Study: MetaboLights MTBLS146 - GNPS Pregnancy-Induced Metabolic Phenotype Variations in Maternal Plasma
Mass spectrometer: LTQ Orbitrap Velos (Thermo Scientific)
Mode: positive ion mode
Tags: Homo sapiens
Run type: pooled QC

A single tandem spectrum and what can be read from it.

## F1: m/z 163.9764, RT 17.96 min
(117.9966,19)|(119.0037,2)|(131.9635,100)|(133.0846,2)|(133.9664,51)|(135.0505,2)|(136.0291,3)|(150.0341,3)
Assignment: Likely inorganic or metal-containing ion. (p = 0.80)
